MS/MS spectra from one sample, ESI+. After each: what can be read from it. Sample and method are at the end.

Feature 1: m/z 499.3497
mz 236.1533; int 30
mz 305.1816; int 55; ion C15H26N2NaO3+ (loss of C13H22O)
mz 384.2867; int 47
mz 402.2960; int 282; ion C23H41NNaO3+ (loss of C5H7NO)
mz 403.2984; int 73
mz 404.3090; int 39
mz 471.3450; int 35
mz 496.2670; int 35
mz 497.2560; int 34
mz 499.3502; int 999; ion C28H48N2NaO4+ (precursor)
Result: Best ion formula, uncertain: C28H48N2NaO4+. (p = 0.64). tR 372 s.

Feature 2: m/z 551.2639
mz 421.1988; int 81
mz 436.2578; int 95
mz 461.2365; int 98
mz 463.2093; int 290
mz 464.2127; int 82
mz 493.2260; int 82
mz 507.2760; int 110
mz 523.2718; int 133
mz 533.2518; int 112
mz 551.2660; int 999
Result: Best ion formula, uncertain: C33H35N4O4+. tR 421 s.

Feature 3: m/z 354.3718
mz 102.0912; int 56; ion C5H12NO+
mz 115.0756; int 40
mz 158.1577; int 59
mz 284.2939; int 208; ion C18H38NO+ (loss of C5H10)
mz 285.3048; int 48
mz 354.3714; int 999; ion C23H48NO+ (precursor)
Result: [M+H]+ of C23H47NO; probably amylamine-C18:0, CCCCCCCCCCCCCCCCCC(=O)NCCCCC or a near isomer. (p = 0.82). tR 592 s.
Chance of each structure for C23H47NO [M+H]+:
N-(3-methylbutyl)octadecanamide, CCCCCCCCCCCCCCCCCC(=O)NCCC(C)C 0.30
amylamine-C18:0, CCCCCCCCCCCCCCCCCC(=O)NCCCCC 0.15
N-octadecylpentanamide, CCCCCCCCCCCCCCCCCCNC(=O)CCCC 0.05
something else 0.50

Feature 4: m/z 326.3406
mz 102.0904; int 17; ion C5H12NO+
mz 116.1098; int 15
mz 158.1520; int 17
mz 164.1514; int 12
mz 200.1975; int 14
mz 256.2621; int 278; ion C16H34NO+ (loss of C5H10)
mz 257.2664; int 69
mz 284.3018; int 18
mz 285.2785; int 13
mz 326.3410; int 999; ion C21H44NO+ (precursor)
Result: [M+H]+ of C21H43NO; probably amylamine-C16:0, CCCCCCCCCCCCCCCC(=O)NCCCCC or a near isomer. This scan alone may not settle the call. (p = 0.75). tR 545 s.
Chance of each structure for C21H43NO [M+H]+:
amylamine-C16:0, CCCCCCCCCCCCCCCC(=O)NCCCCC 0.25
N-dodecylnonanamide, CCCCCCCCCCCCNC(=O)CCCCCCCC 0.05
N-(3-methylbutyl)hexadecanamide, CCCCCCCCCCCCCCCC(=O)NCCC(C)C 0.03
something else 0.67

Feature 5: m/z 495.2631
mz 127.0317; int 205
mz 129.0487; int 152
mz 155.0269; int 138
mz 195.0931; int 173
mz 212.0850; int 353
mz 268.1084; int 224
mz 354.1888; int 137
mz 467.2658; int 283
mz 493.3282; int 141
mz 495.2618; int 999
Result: Losses from the precursor: CO to 467.2658. tR 366 s.

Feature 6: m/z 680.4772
mz 383.1349; int 180
mz 396.2104; int 178
mz 439.2026; int 545; ion C26H32O4P+
mz 495.2642; int 999; ion C30H40O4P+ (loss of C12H27N)
mz 496.2635; int 360
mz 551.3280; int 376; ion C34H48O4P+ (loss of C8H19N)
mz 552.3342; int 157
mz 607.3821; int 165
mz 663.4508; int 686; ion C42H64O4P+ (loss of NH3)
mz 664.4535; int 257
Result: [M+NH4]+ of C42H63O4P, probably Tris(2,4-di-tert-butylphenyl)phosphate, CC(C)(C)c1ccc(OP(=O)(Oc2ccc(C(C)(C)C)cc2C(C)(C)C)Oc2ccc(C(C)(C)C)cc2C(C)(C)C)c(C(C)(C)C)c1. Likely class: Organic phosphoric acids and derivatives. (p = 0.83). tR 706 s.
Chance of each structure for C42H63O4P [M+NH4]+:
Tris(2,4-di-tert-butylphenyl)phosphate, CC(C)(C)c1ccc(OP(=O)(Oc2ccc(C(C)(C)C)cc2C(C)(C)C)Oc2ccc(C(C)(C)C)cc2C(C)(C)C)c(C(C)(C)C)c1 0.83
something else 0.17

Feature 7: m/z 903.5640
mz 503.2434; int 350
mz 521.2504; int 298
mz 537.2493; int 298; ion C32H33N4O4+
mz 538.2567; int 953; ion C34H36NO5+
mz 539.2570; int 263
mz 565.2451; int 917; ion C33H33N4O5+
mz 607.2549; int 280; ion C35H35N4O6+
mz 625.2685; int 999
mz 626.2684; int 289; ion C35H38N4O7+•
mz 903.5639; int 972; ion C55H75N4O7+ (precursor)
Result: Best ion formula, uncertain: C55H75N4O7+. (p = 0.54). tR 732 s.
Chance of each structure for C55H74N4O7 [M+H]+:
C=Cc1c(C)c2cc3nc(c4c5nc(cc6[nH]c(cc1[nH]2)c(C)c6CC)C(C)=C5C(=O)OC4(O)C(=O)OC)C(CCC(=O)OCC=C(C)CCCC(C)CCCC(C)CCCC(C)C)C3C 0.13
CCC1=C(C)C2=NC1=CC1=C(C)C3=C(O)C(O)(C(=O)OC)C(=C4NC(=CC5=NC(=C2)C(C(C)=O)=C5C)C(C)C4CCC(=O)OCC=C(C)CCCC(C)CCCC(C)CCCC(C)C)C3=N1 0.13
something else 0.74

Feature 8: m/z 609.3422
mz 393.2023; int 59; ion C23H27N3O3+•
mz 421.2402; int 186; ion C30H31NO+•
mz 493.2586; int 94; ion C31H33N4O2+ (loss of C6H12O2)
mz 494.2583; int 83; ion C35H32N3+ (loss of C2H13NO4)
mz 507.2723; int 70; ion C32H35N4O2+ (loss of C5H10O2)
mz 522.2986; int 136; ion C35H40NO3+ (loss of C2H5N3O)
mz 550.2586; int 67
mz 581.3098; int 281; ion C35H41N4O4+ (loss of C2H4)
mz 582.3121; int 78
mz 609.3411; int 999; ion C37H45N4O4+ (precursor)
Result: Best ion formula, uncertain: C37H45N4O4+. (p = 0.65). tR 527 s.
Chance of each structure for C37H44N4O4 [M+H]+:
CCOC(=O)CCC1=C(C)c2cc3[nH]c(cc4[nH]c(cc5nc(cc1n2)C(CCC(=O)OCC)=C5C)c(C)c4CC)c(C)c3C (in silico) 0.07
CCOC(=O)CCC1=C(C)C2=NC1=CC1=NC(=CC3=NC(=CC4=NC(=C2)C(CC)=C4C)C=C3C)C(C)(C)C1CCC(=O)OCC (in silico) 0.04
CCOC(=O)CCC1=C(CCC(=O)OCC)c2cc3[nH]c(cc4cc(C)c(cc5nc(cc1n2)C(CC)=C5C)[nH]4)c(C)c3CC 0.04
something else 0.85

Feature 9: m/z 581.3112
mz 224.1661; int 45
mz 421.2415; int 174
mz 422.2472; int 60
mz 479.2461; int 47; ion C32H33NO3+•
mz 493.2619; int 47; ion C33H35NO3+•
mz 494.2657; int 128; ion C33H36NO3+ (loss of C2H5N3O)
mz 552.2656; int 67
mz 553.2818; int 160; ion C33H37N4O4+ (loss of C2H4)
mz 554.2795; int 59
mz 581.3127; int 999; ion C35H41N4O4+ (precursor)
Result: Ion C35H41N4O4+, likely [M+H]+ of C35H40N4O4; structure open. This scan alone may not settle the call. (p = 0.76). tR 418 s.

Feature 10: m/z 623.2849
mz 503.2513; int 139; ion C30H35N2O5+ (loss of C6H4N2O)
mz 515.2461; int 154; ion C35H33NO3+•
mz 531.2340; int 132; ion C30H33N3O6+•
mz 532.2404; int 132; ion C30H34N3O6+ (loss of C6H5N)
mz 549.2489; int 299; ion C33H33N4O4+ (loss of C3H6O2)
mz 551.2520; int 120; ion C34H35N2O5+ (loss of C2H4N2O)
mz 559.2278; int 147
mz 560.2369; int 111
mz 591.2530; int 124
mz 623.2861; int 999; ion C36H39N4O6+ (precursor)
Result: Best ion formula, uncertain: C36H39N4O6+. Likely class: Tetrapyrroles and derivatives. (p = 0.82). tR 486 s.
Chance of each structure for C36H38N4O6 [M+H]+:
COC(=O)CCC1=C(C)C2=NC1=CC1=NC(=CC3=NC(=Cc4[nH]c(c(=C(C)O)c4C)=C2)C(C(C)=O)=C3C)C(C)=C1CCC(=O)OC 0.14
COC(=O)CCC1=C(C)c2cc3nc(cc4[nH]c(cc5[nH]c(cc1n2)c(CCC(=O)OC)c5C)c(CC=O)c4C)C(CC=O)=C3C 0.05
COC(=O)CCc1c(C)c2cc3nc(cc4nc(cc5[nH]c(cc1[nH]2)c(CCC(=O)OC)c5C)C(CC=O)=C4C)C(CC=O)=C3C 0.05
COC(=O)CCC1=C(C)c2cc3[nH]c(cc4nc(cc5[nH]c(cc1n2)c(CCC(=O)OC)c5C)C(C(C)=O)=C4C)c(C(C)=O)c3C 0.05
COC(=O)CCC1=C(C)c2cc3nc(cc4[nH]c(cc5[nH]c(cc1n2)c(CCC(=O)OC)c5C)c(C(C)=O)c4C)C(C(C)=O)=C3C 0.03
something else 0.68

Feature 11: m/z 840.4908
mz 137.1304; int 157
mz 182.1192; int 228
mz 485.2796; int 155
mz 513.2764; int 627; ion C29H41N2O4S+
mz 514.2766; int 368
mz 598.3300; int 580; ion C33H48N3O5S+
mz 599.3320; int 221
mz 725.4280; int 999
mz 726.4290; int 680; ion C44H60N3O4S+ (loss of CH10N2O4)
mz 727.4361; int 160
Result: Best ion formula, uncertain: C45H70N5O8S+. (p = 0.63). tR 361 s.

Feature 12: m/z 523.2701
mz 421.1997; int 103; ion C27H25N4O+ (loss of C5H10O2)
mz 422.2451; int 49
mz 435.2147; int 305; ion C28H27N4O+ (loss of C4H8O2)
mz 436.2191; int 71
mz 449.2322; int 43; ion C29H29N4O+ (loss of C3H6O2)
mz 450.2434; int 152; ion C31H32NO2+ (loss of CH3N3O)
mz 451.2433; int 68
mz 477.2695; int 47
mz 495.2770; int 138
mz 523.2699; int 999; ion C32H35N4O3+ (precursor)
Result: Ion C32H35N4O3+, likely [M+H]+ of C32H34N4O3; structure open. Likely class: Tetrapyrroles and derivatives. (p = 0.83). tR 491 s.

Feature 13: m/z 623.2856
mz 476.2111; int 133; ion C34H26N3+ (loss of C2H13NO6)
mz 485.2344; int 166
mz 531.2397; int 245; ion C33H31N4O3+ (loss of C3H8O3)
mz 549.2480; int 305; ion C33H33N4O4+ (loss of C3H6O2)
mz 550.2499; int 404
mz 559.2341; int 218; ion C34H31N4O4+ (loss of C2H8O2)
mz 560.2361; int 170
mz 591.2588; int 140; ion C35H35N4O5+ (loss of CH4O)
mz 592.2595; int 119
mz 623.2851; int 999; ion C36H39N4O6+ (precursor)
Result: Best ion formula, uncertain: C36H39N4O6+. Likely class: Tetrapyrroles and derivatives. (p = 0.80). tR 487 s.
Chance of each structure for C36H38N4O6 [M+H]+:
COC(=O)CCC1=C(C)C2=NC1=CC1=NC(=CC3=NC(=Cc4[nH]c(c(=C(C)O)c4C)=C2)C(C(C)=O)=C3C)C(C)=C1CCC(=O)OC 0.04
COC(=O)CCC1=C(C)c2cc3nc(cc4[nH]c(cc5[nH]c(cc1n2)c(CCC(=O)OC)c5C)c(CC=O)c4C)C(CC=O)=C3C 0.04
COC(=O)CCc1c(C)c2cc3nc(cc4nc(cc5[nH]c(cc1[nH]2)c(CCC(=O)OC)c5C)C(CC=O)=C4C)C(CC=O)=C3C 0.04
COC(=O)CCC1=C(C)c2cc3[nH]c(cc4[nH]c(cc5nc(cc1n2)C(CCC(=O)OC)=C5C)c(C1CO1)c4C)c(C1CO1)c3C 0.04
COC(=O)CCC1=C(C)c2cc3[nH]c(cc4nc(cc5[nH]c(cc1n2)c(CCC(=O)OC)c5C)C(C1CO1)=C4C)c(C1CO1)c3C 0.03
something else 0.81

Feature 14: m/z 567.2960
mz 421.2388; int 172
mz 422.2401; int 56
mz 435.2525; int 31; ion C29H31N4+ (loss of C5H8O4)
mz 465.2276; int 29; ion C29H29N4O2+ (loss of C5H10O2)
mz 479.2433; int 116; ion C30H31N4O2+ (loss of C4H8O2)
mz 480.2449; int 30
mz 494.2661; int 146; ion C33H36NO3+ (loss of CH3N3O)
mz 495.2725; int 39; ion C31H35N4O2+ (loss of C3H4O2)
mz 538.2561; int 35; ion C32H34N4O4+•
mz 567.2953; int 999; ion C34H39N4O4+ (precursor)
Result: Ion C34H39N4O4+, likely [M+H]+ of C34H38N4O4; structure open. Likely class: Tetrapyrroles and derivatives. (p = 0.86). tR 394 s.

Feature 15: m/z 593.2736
mz 433.2307; int 59
mz 460.2224; int 123; ion C27H30N3O4+ (loss of C8H7NO)
mz 461.2046; int 68; ion C27H29N2O5+ (loss of C8H8N2)
mz 461.2324; int 82; ion C30H29N4O+ (loss of C5H8O4)
mz 505.2195; int 73; ion C31H29N4O3+ (loss of C4H8O2)
mz 506.2278; int 56; ion C31H30N4O3+•
mz 533.2551; int 449; ion C33H33N4O3+ (loss of C2H4O2)
mz 534.2560; int 234
mz 590.2465; int 67
mz 593.2729; int 999; ion C35H37N4O5+ (precursor)
Result: Best ion formula, uncertain: C35H37N4O5+. (p = 0.60). tR 483 s.

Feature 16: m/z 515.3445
mz 276.1906; int 93
mz 331.2184; int 71; ion C14H32N2NaO5+ (loss of C14H16)
mz 370.2287; int 86
mz 388.2424; int 768; ion C21H35NNaO4+ (loss of C7H13NO)
mz 389.2484; int 112
mz 390.2509; int 59
mz 401.2840; int 48
mz 510.3458; int 67
mz 515.3470; int 999; ion C28H48N2NaO5+ (precursor)
Result: Best ion formula, uncertain: C28H48N2NaO5+. This scan alone may not settle the call. (p = 0.73). tR 373 s.
Chance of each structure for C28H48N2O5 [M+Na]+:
Kanamienamide, CCC(=CC(=O)N(C)C=CCCCC1CCC(C)CC(C)C(=O)N(C)C(CC(C)C)C(=O)O1)OC 0.30
something else 0.70

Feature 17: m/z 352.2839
mz 98.0594; int 198; ion C5H8NO+
mz 107.0850; int 59; ion C8H11+
mz 111.1167; int 63; ion C8H15+
mz 116.0708; int 256; ion C5H10NO2+
mz 123.1181; int 49
mz 125.0968; int 61
mz 150.1230; int 38
mz 163.1463; int 54
mz 167.1452; int 49
mz 352.2829; int 999; ion C21H38NO3+ (precursor)
Result: Composition C21H38NO3+; not identified further. This scan alone may not settle the call. (p = 0.96). tR 405 s.

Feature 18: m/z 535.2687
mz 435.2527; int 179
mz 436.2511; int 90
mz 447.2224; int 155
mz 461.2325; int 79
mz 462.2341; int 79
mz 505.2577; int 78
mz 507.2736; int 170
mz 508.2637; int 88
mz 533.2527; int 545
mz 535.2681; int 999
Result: Best ion formula, uncertain: C33H35N4O3+. tR 521 s.

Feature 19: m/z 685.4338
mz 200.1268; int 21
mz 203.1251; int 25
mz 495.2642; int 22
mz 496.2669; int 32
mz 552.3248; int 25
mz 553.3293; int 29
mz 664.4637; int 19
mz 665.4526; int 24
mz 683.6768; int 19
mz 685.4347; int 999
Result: Best ion formula, uncertain: C42H63NaO4P+. This ion alone may not settle the call. tR 703 s.

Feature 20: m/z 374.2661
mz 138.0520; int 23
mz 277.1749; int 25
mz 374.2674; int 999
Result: Composition C21H37NNaO3+; not identified further. This ion alone may not settle the call. tR 407 s.

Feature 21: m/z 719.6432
mz 105.0684; int 112
mz 107.0638; int 49
mz 122.0971; int 180
mz 123.1022; int 66
mz 268.2591; int 80
mz 360.3240; int 999; ion C24H42NO+
mz 361.3282; int 319
mz 382.3011; int 57
mz 404.3193; int 72
mz 495.4006; int 61
Result: [2M+H]+ of C24H41NO; a weak lead is C16 0 N-Acyl 2-phenylethylamine, CCCCCCCCCCCCCCCC(=O)NCCc1ccccc1 or something close to it. This ion alone may not settle the call. (p = 0.51). tR 540 s.

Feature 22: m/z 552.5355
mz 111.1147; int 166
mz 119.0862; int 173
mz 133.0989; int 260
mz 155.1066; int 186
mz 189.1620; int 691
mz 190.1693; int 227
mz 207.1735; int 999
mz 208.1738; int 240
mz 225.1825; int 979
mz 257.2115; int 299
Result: Best ion formula, uncertain: C35H70NO3+. tR 672 s.

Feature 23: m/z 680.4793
mz 383.1389; int 153; ion C22H24O4P+
mz 439.2023; int 326; ion C26H32O4P+
mz 440.2063; int 102
mz 495.2646; int 999; ion C30H40O4P+ (loss of C12H27N)
mz 496.2680; int 388
mz 551.3260; int 303; ion C34H48O4P+ (loss of C8H19N)
mz 552.3322; int 128
mz 607.3911; int 118; ion C38H56O4P+ (loss of C4H11N)
mz 663.4516; int 721; ion C42H64O4P+ (loss of NH3)
mz 664.4531; int 511
Result: [M+NH4]+ of C42H63O4P, probably Tris(2,4-di-tert-butylphenyl)phosphate, CC(C)(C)c1ccc(OP(=O)(Oc2ccc(C(C)(C)C)cc2C(C)(C)C)Oc2ccc(C(C)(C)C)cc2C(C)(C)C)c(C(C)(C)C)c1. Likely class: Organic phosphoric acids and derivatives. (p = 0.83). tR 703 s.
Chance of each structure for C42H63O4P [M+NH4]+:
Tris(2,4-di-tert-butylphenyl)phosphate, CC(C)(C)c1ccc(OP(=O)(Oc2ccc(C(C)(C)C)cc2C(C)(C)C)Oc2ccc(C(C)(C)C)cc2C(C)(C)C)c(C(C)(C)C)c1 0.83
something else 0.17

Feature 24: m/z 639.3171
mz 465.2277; int 209
mz 466.2307; int 96
mz 522.2991; int 72; ion C35H40NO3+ (loss of C2H3N3O3)
mz 565.2781; int 88; ion C34H37N4O4+ (loss of C3H6O2)
mz 566.2869; int 244; ion C36H40NO5+ (loss of CH3N3O)
mz 567.2915; int 134
mz 593.3117; int 79; ion C36H41N4O4+ (loss of CH2O2)
mz 595.3251; int 254; ion C36H43N4O4+ (loss of CO2)
mz 596.3329; int 85
mz 639.3176; int 999; ion C37H43N4O6+ (precursor)
Result: Best ion formula, uncertain: C37H43N4O6+. (p = 0.51). tR 443 s.

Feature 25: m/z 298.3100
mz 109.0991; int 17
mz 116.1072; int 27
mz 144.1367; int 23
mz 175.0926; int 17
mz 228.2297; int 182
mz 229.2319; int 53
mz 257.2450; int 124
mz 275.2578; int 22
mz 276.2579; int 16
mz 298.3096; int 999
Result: Composition C19H40NO+; not identified further. This scan alone may not settle the call. tR 494 s.

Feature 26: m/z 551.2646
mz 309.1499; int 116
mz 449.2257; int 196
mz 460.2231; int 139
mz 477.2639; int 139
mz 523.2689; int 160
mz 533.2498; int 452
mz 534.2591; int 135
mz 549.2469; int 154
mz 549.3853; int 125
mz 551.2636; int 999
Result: Losses from the precursor: CO to 523.2689, C2H2O3 to 477.2639. tR 458 s.

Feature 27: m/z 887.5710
mz 531.2391; int 200; ion C33H31N4O3+
mz 532.2429; int 80
mz 549.2501; int 140; ion C33H33N4O4+
mz 559.2346; int 153; ion C34H31N4O4+
mz 591.2615; int 776; ion C35H35N4O5+
mz 592.2639; int 235
mz 608.2635; int 104; ion C35H36N4O6+•
mz 609.2709; int 345; ion C35H37N4O6+
mz 610.2742; int 98
mz 887.5706; int 999; ion C55H75N4O6+ (precursor)
Result: Best ion formula, uncertain: C55H75N4O6+. This scan alone may not settle the call. (p = 0.65). tR 713 s.
Chance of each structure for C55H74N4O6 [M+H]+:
Bacteriochlorophyll B, CC=C1c2cc3[nH]c4c(c3C)C(=O)C(C(=O)OC)c4c3nc(cc4[nH]c(cc(n2)C1C)c(C(C)=O)c4C)C(C)C3CCC(=O)OCC=C(C)CCCC(C)CCCC(C)CCCC(C)C 0.20
something else 0.80

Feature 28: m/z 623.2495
mz 367.1919; int 120
mz 477.2306; int 200
mz 478.2387; int 136; ion C32H32NO3+ (loss of C3H3N3O4)
mz 491.2095; int 489; ion C32H29NO4+•
mz 492.2116; int 287; ion C27H30N3O6+ (loss of C8H5NO)
mz 502.2337; int 317
mz 536.2400; int 673
mz 537.2446; int 195
mz 563.2322; int 144
mz 623.2498; int 999; ion C35H35N4O7+ (precursor)
Result: Best ion formula, uncertain: C35H35N4O7+. (p = 0.54). tR 455 s.
Chance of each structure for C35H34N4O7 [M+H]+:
C=CC1=C(C)C2=NC1=CC1=NC(=CC3=NC4=C(C5=NC(=C2)C(C)C5CCC(=O)O)C(O)(C(=O)OC)OC(=O)C4=C3C)C(CC)=C1C (in silico) 0.12
something else 0.88

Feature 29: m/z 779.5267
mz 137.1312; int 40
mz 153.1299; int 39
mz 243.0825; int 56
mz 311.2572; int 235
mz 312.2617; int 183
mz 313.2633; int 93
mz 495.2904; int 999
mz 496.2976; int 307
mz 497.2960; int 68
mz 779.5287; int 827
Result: Best ion formula, uncertain: C41H77N2NaO8P+. This ion alone may not settle the call. tR 624 s.

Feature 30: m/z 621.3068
mz 447.2114; int 69; ion C35H27+ (loss of C2H14N4O5)
mz 460.2249; int 77; ion C32H30NO2+ (loss of C5H11N3O3)
mz 461.2307; int 125
mz 462.2358; int 63; ion C27H32N3O4+ (loss of C10H9NO)
mz 505.2208; int 57; ion C31H29N4O3+ (loss of C6H12O2)
mz 521.2859; int 51
mz 561.2854; int 500; ion C35H37N4O3+ (loss of C2H4O2)
mz 562.2862; int 182
mz 593.2642; int 93
mz 621.3057; int 999; ion C37H41N4O5+ (precursor)
Result: Ion C37H41N4O5+, likely [M+H]+ of C37H40N4O5; structure open. Likely class: Tetrapyrroles and derivatives. (p = 0.71). tR 563 s.
Chance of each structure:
C=Cc1c(C)c2cc3nc(c4c5[nH]c(cc6nc(cc1[nH]2)C(C)=C6CC)c(C)c5C(=C)C4(O)C(=O)OC)C(CCC(=O)OCC)C3 as [M+H]+ 0.38
C=Cc1c(C)c2cc3nc(c(CC(=O)OC)c4nc(cc5[nH]c(cc1[nH]2)c(C)c5CC)C(C)=C4C(=O)OC)C(CCC(=O)OC)C3C as [M+H-H2O]+ 0.04
something else 0.58

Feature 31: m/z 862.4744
mz 412.1673; int 85
mz 444.1947; int 67
mz 484.1789; int 72
mz 527.2917; int 59
mz 537.2546; int 69
mz 593.2740; int 183
mz 594.2761; int 123
mz 708.3396; int 235
mz 709.3390; int 116; ion C38H51N3O8S+•
mz 862.4744; int 999; ion C45H69N5NaO8S+ (precursor)
Result: [M+Na]+ of C45H69N5O8S; a weak lead is Apratoxin A, CCC(C)C1C(=O)N2CCCC2C(=O)OC(C(C)(C)C)CC(C)CC(O)C(C)C2=NC(C=C(C)C(=O)NC(Cc3ccc(OC)cc3)C(=O)N(C)C(C)C(=O)N1C)CS2 or something close to it. Likely class: Peptidomimetics. This ion alone may not settle the call. (p = 0.65). tR 387 s.

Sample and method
Organism or sample type: Alcyonacea (coral)
Instrument: maXis 4G
Preparation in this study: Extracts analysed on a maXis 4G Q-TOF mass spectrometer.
Material: coral extract
Method: maXis 4G, LC-MS/MS
Dataset: SIO coral
